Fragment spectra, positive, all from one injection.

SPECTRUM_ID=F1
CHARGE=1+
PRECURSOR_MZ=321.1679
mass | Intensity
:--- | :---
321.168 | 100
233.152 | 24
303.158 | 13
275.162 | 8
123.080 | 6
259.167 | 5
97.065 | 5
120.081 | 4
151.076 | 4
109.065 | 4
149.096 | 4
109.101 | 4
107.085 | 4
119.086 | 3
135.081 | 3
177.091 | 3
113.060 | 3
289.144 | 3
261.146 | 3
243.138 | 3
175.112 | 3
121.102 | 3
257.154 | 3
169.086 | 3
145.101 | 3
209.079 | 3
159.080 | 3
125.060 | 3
Mass differences fit H2O to 303.158, CH2O2 to 275.162, C2H4O2 to 261.146. Small ions: 151.076 C9H11O2+, 149.096 C10H13O+, 120.081 C8H10N+, 119.086 C9H11+, 109.101 C8H13+, 109.065 C7H9O+, 107.085 C8H11+, 97.065 C6H9O+. Candidate ion formulas, none certain: C16H26NaO5+ (91% of fragment height). Eluted at 425 s.

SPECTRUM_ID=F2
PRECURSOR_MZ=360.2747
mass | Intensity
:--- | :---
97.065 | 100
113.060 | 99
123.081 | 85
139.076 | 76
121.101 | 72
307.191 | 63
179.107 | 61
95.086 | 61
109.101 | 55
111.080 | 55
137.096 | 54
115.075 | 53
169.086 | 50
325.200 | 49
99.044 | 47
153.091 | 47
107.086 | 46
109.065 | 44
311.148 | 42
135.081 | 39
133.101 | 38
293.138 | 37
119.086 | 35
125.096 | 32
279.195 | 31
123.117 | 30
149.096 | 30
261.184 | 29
Fragment formulas: 139.076 C8H11O2+, 113.060 C6H9O2+, 97.065 C6H9O+. Ion formula probably C19H38NO5+. (p = 0.72). Eluted at 424 s.

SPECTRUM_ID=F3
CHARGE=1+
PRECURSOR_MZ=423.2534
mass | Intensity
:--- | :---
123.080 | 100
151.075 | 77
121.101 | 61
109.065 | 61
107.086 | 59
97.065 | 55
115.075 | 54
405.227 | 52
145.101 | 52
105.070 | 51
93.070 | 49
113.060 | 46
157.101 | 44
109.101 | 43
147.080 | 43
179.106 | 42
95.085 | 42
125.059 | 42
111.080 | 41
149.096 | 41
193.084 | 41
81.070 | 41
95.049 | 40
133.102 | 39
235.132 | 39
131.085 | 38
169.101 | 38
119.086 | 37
The ion is C27H35O4+. A better scan would help confirm this. (p = 0.95). Eluted at 430 s.

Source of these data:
Organism or sample type: Pseudo-nitzschia cuspidata
Acquired on: Q Exactive
Treatment: jasmonic acid
Method: Q Exactive
Dataset: 220420 PcuspJA EnvMetabOrbi
Accession: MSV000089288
